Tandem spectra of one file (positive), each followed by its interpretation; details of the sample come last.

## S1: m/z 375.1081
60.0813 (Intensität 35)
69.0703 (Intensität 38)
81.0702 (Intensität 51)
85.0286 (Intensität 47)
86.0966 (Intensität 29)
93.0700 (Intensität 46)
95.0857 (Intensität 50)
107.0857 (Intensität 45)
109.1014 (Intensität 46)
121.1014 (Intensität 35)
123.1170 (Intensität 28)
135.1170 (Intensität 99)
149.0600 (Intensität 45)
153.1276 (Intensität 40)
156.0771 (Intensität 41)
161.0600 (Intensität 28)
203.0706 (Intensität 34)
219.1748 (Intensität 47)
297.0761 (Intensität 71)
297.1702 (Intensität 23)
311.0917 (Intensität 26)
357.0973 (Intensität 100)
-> Mass differences fit H2O to 357.0973, CH2O2 + H2O to 311.0917. Fragments with one fitting formula: 156.0771 C6H10N3O2+, 153.1276 C10H17O+, 135.1170 C10H15+, 123.1170 C9H15+, 109.1014 C8H13+, 107.0857 C8H11+, 95.0857 C7H11+, 93.0700 C7H9+, 86.0966 C5H12N+, 85.0286 C4H5O2+, 81.0702 C6H9+, 69.0703 C5H9+, 60.0813 C3H10N+. Possible markers: 86.0966 (leucine or isoleucine immonium), 85.0286 (the acylcarnitine marker). RT 3.0 min.

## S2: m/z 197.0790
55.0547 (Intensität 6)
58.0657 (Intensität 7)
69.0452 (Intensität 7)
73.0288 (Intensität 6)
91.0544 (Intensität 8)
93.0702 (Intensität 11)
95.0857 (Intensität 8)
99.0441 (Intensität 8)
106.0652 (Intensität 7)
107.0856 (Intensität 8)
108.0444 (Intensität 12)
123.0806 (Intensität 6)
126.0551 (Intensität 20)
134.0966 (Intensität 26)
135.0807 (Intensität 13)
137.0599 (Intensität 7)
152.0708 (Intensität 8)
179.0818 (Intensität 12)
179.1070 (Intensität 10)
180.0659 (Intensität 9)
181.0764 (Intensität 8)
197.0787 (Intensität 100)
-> Fragments with one fitting formula: 152.0708 C8H10NO2+, 126.0551 C6H8NO2+, 123.0806 C8H11O+, 107.0856 C8H11+, 106.0652 C7H8N+, 99.0441 C5H7O2+, 95.0857 C7H11+, 73.0288 C3H5O2+, 69.0452 C3H5N2+, 55.0547 C4H7+. RT 1.7 min.

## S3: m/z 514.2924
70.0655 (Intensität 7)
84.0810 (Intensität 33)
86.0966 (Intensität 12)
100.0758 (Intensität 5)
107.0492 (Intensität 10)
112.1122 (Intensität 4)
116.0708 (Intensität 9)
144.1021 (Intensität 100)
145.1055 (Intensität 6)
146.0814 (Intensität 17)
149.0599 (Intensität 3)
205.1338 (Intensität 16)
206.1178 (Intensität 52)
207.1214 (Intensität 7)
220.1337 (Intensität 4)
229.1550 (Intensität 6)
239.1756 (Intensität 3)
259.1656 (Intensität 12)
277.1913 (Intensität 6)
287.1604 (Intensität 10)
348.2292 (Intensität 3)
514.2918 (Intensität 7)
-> Fragments with one fitting formula: 146.0814 C6H12NO3+, 144.1021 C7H14NO2+, 116.0708 C5H10NO2+, 107.0492 C7H7O+, 100.0758 C5H10NO+, 86.0966 C5H12N+, 84.0810 C5H10N+, 70.0655 C4H8N+. Possible markers: 84.0810 (lysine or pipecolate immonium). RT 2.6 min.

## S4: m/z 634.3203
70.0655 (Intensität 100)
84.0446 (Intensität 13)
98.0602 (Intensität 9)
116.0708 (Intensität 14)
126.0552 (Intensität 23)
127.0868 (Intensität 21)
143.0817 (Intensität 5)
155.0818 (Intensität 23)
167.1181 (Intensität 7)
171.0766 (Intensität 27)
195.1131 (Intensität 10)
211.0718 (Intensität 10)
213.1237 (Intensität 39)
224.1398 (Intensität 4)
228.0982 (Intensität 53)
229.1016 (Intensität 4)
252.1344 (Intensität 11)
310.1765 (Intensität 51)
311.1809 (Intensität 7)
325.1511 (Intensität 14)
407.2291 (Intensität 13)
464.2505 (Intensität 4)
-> Fragments with one fitting formula: 171.0766 C7H11N2O3+, 167.1181 C9H15N2O+, 155.0818 C7H11N2O2+, 127.0868 C6H11N2O+, 126.0552 C6H8NO2+, 116.0708 C5H10NO2+, 98.0602 C5H8NO+, 84.0446 C4H6NO+, 70.0655 C4H8N+. Possible markers: 70.0655 (proline immonium). Candidate ion formulas, none certain: C29H44N7O9+ 0.14. RT 2.0 min.

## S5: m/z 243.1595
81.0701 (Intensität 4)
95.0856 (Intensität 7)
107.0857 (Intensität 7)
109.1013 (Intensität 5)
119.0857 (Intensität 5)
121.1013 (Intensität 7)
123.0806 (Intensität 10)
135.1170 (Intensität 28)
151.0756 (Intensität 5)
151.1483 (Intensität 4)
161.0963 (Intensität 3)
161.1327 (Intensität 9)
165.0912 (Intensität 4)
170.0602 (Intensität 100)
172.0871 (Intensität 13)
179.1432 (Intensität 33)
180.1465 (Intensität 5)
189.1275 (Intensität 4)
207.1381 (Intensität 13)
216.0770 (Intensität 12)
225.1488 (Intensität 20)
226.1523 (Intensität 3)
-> Best ion formula, uncertain: C13H23O4+. RT 2.9 min.

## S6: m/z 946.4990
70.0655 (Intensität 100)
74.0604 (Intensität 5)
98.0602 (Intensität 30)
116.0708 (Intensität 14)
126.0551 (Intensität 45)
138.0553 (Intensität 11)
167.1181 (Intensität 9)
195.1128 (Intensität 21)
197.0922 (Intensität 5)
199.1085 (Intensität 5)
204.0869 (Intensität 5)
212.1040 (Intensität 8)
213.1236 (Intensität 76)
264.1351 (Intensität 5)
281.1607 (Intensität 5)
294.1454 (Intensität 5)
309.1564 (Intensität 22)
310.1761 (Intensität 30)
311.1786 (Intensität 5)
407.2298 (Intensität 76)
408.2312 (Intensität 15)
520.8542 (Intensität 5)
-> Fragments with one fitting formula: 167.1181 C9H15N2O+, 138.0553 C7H8NO2+, 126.0551 C6H8NO2+, 116.0708 C5H10NO2+, 98.0602 C5H8NO+, 70.0655 C4H8N+. Possible markers: 70.0655 (proline immonium). RT 2.3 min.

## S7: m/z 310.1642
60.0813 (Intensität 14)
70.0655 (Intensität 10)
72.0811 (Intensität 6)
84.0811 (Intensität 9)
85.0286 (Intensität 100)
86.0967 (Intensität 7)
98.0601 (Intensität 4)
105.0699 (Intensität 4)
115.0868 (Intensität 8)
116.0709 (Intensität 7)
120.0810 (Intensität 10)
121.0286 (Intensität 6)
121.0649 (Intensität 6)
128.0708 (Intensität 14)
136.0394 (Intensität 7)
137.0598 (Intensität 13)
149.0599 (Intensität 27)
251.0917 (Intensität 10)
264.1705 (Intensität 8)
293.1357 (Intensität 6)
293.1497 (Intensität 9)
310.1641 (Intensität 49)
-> Fragments with one fitting formula: 137.0598 C8H9O2+, 128.0708 C6H10NO2+, 121.0649 C8H9O+, 120.0810 C8H10N+, 116.0709 C5H10NO2+, 115.0868 C5H11N2O+, 86.0967 C5H12N+, 85.0286 C4H5O2+, 84.0811 C5H10N+, 72.0811 C4H10N+, 70.0655 C4H8N+, 60.0813 C3H10N+. Possible markers: 85.0286 (the acylcarnitine marker). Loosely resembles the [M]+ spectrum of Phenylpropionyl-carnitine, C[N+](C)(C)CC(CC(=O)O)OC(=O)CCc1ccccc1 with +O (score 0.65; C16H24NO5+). RT 2.1 min.

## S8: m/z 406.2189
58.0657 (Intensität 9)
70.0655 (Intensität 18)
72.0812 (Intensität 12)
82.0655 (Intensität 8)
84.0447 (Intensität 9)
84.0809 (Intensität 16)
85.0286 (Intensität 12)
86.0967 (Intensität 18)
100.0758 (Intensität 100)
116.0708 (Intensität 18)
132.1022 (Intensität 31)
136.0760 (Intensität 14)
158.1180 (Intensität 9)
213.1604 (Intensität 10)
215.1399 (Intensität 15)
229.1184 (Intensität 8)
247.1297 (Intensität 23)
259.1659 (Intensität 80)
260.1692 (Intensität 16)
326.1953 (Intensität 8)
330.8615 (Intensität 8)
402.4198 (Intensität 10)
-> Likely formula C17H31N3O8 ([M+H]+, ion C17H32N3O8+). RT 1.6 min.
Peak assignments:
  259.1659: C12H23N2O4+
  247.1297: C10H19N2O5+
  229.1184: C10H17N2O4+
  215.1399: C10H19N2O3+
  213.1604: C11H21N2O2+
  158.1180: C8H16NO2+
  136.0760: C8H10NO+
  132.1022: C6H14NO2+
  116.0708: C5H10NO2+
  100.0758: C5H10NO+
  86.0967: C5H12N+
  85.0286: C4H5O2+
  84.0809: C5H10N+
  84.0447: C4H6NO+
  82.0655: C5H8N+
  72.0812: C4H10N+
  70.0655: C4H8N+
  58.0657: C3H8N+

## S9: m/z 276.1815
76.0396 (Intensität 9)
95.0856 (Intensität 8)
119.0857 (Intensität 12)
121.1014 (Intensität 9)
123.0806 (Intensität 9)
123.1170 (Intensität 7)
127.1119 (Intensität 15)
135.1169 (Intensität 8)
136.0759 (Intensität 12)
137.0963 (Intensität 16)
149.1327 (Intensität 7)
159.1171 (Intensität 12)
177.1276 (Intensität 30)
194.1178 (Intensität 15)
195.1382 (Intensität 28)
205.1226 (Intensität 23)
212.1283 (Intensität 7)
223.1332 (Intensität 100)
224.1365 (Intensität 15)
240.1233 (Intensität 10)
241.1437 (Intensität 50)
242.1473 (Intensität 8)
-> Best ion formula, uncertain: C13H26NO5+. RT 2.3 min.
Peak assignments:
  241.1437: C13H21O4+ (loss of H2O + NH3)
  223.1332: C13H19O3+ (loss of 2 H2O + NH3)
  212.1283: C11H18NO3+ (loss of C2H8O2)
  205.1226: C13H17O2+ (loss of H9NO3)
  195.1382: C12H19O2+ (loss of CH7NO3)
  194.1178: C11H16NO2+ (loss of C2H10O3)
  177.1276: C12H17O+ (loss of CH9NO4)
  159.1171: C12H15+
  149.1327: C11H17+
  137.0963: C9H13O+
  135.1169: C10H15+
  127.1119: C8H15O+
  123.1170: C9H15+
  123.0806: C8H11O+
  119.0857: C9H11+
  95.0856: C7H11+

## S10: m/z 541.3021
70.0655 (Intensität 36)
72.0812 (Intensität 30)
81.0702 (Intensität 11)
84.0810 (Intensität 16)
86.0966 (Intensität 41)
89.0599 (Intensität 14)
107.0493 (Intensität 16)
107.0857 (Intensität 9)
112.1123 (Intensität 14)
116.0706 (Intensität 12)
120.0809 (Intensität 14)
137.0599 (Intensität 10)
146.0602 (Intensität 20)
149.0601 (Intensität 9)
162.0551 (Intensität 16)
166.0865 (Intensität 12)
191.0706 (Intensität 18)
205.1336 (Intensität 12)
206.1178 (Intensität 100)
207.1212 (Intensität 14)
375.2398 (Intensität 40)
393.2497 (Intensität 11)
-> Best ion formula, uncertain: C29H41N4O6+. Another ion of the same compound would help confirm this. RT 2.8 min.
Peak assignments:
  393.2497: C20H33N4O4+
  375.2398: C20H31N4O3+
  206.1178: C12H16NO2+
  205.1336: C12H17N2O+
  191.0706: C11H11O3+
  166.0865: C9H12NO2+
  162.0551: C9H8NO2+
  149.0601: C9H9O2+
  146.0602: C9H8NO+
  137.0599: C8H9O2+
  120.0809: C8H10N+
  116.0706: C5H10NO2+
  112.1123: C7H14N+
  107.0857: C8H11+
  107.0493: C7H7O+
  86.0966: C5H12N+
  84.0810: C5H10N+
  81.0702: C6H9+
  72.0812: C4H10N+
  70.0655: C4H8N+

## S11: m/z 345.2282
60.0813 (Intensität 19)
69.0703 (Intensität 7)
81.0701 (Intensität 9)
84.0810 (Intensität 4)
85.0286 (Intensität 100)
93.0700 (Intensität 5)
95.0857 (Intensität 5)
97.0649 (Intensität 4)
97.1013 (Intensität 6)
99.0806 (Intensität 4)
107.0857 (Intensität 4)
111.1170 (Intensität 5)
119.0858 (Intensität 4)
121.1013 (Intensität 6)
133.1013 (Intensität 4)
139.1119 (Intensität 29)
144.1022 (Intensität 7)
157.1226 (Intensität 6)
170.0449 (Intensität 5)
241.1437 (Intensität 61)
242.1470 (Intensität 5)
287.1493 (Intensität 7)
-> Best ion formula, uncertain: C18H33O6+. RT 2.7 min.
Peak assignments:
  287.1493: C14H23O6+ (loss of C4H10)
  241.1437: C13H21O4+
  157.1226: C9H17O2+
  139.1119: C9H15O+
  119.0858: C9H11+
  111.1170: C8H15+
  107.0857: C8H11+
  97.1013: C7H13+
  95.0857: C7H11+
  93.0700: C7H9+
  85.0286: C4H5O2+
  81.0701: C6H9+
  69.0703: C5H9+

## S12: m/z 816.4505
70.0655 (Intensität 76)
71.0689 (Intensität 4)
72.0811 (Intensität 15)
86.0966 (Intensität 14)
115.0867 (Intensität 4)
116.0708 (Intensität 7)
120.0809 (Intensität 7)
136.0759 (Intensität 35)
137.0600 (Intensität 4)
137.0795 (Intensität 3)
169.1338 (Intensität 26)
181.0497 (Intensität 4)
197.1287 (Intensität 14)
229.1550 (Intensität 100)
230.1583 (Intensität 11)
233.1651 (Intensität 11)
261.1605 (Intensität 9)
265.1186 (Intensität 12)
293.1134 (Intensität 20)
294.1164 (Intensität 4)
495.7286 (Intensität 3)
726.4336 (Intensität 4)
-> Likely formula C40H61N7O11 ([M+H]+, ion C40H62N7O11+). RT 3.0 min.
Peak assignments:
  293.1134: C14H17N2O5+
  265.1186: C13H17N2O4+
  261.1605: C15H21N2O2+
  233.1651: C14H21N2O+
  229.1550: C11H21N2O3+
  197.1287: C10H17N2O2+
  181.0497: C9H9O4+
  169.1338: C9H17N2O+
  136.0759: C8H10NO+
  120.0809: C8H10N+
  116.0708: C5H10NO2+
  86.0966: C5H12N+
  72.0811: C4H10N+
  70.0655: C4H8N+

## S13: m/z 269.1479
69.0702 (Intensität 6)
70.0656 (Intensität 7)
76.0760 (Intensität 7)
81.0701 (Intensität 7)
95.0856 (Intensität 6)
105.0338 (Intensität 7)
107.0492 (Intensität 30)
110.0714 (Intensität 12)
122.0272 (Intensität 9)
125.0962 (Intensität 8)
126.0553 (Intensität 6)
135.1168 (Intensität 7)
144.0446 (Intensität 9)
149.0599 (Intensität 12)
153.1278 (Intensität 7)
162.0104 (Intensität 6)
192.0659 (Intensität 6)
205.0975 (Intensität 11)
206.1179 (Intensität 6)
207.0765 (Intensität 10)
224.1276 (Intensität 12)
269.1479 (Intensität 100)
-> Mass differences fit CH3NO to 224.1276. Fragments with one fitting formula: 135.1168 C10H15+, 126.0553 C6H8NO2+, 125.0962 C8H13O+, 110.0714 C5H8N3+, 107.0492 C7H7O+, 95.0856 C7H11+, 81.0701 C6H9+, 76.0760 C3H10NO+, 70.0656 C4H8N+, 69.0702 C5H9+. Possible markers: 110.0714 (histidine immonium), 70.0656 (proline immonium). RT 1.7 min.

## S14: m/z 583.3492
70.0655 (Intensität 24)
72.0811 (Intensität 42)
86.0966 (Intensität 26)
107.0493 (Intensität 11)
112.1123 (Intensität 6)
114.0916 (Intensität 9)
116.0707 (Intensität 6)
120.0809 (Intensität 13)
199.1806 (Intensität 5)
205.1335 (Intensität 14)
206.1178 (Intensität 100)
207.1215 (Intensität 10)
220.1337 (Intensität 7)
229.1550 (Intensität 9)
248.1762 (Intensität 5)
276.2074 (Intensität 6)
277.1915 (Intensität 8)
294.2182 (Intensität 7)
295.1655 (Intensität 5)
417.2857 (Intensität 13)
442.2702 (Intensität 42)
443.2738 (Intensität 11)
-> Fragments with one fitting formula: 120.0809 C8H10N+, 116.0707 C5H10NO2+, 114.0916 C6H12NO+, 112.1123 C7H14N+, 107.0493 C7H7O+, 86.0966 C5H12N+, 72.0811 C4H10N+, 70.0655 C4H8N+. Possible markers: 70.0655 (proline immonium). Candidate ion formulas, none certain: C32H47N4O6+ 0.11. RT 3.2 min.

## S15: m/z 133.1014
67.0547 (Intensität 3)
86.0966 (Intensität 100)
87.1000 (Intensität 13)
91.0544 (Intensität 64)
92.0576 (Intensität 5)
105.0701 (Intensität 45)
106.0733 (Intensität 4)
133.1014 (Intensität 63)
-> Mass differences fit C2H4 to 105.0701, C3H6 to 91.0544. Fragments with one fitting formula: 105.0701 C8H9+, 91.0544 C7H7+. Possible markers: 91.0544 (benzyl or tropylium). RT 2.3 min.

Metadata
Source: Mus musculus
Instrument: Q Exactive
Preparation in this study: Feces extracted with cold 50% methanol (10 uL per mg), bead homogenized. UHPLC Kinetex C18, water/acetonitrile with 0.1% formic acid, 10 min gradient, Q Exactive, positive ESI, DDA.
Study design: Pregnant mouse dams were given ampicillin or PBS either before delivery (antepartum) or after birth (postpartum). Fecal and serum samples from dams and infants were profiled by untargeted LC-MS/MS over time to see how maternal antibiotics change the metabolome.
Method: C18 positive mode DDA Q Exactive
Material: feces
Title: Maternal Infant Mouse Antibiotics
Keywords: antibiotics, milk
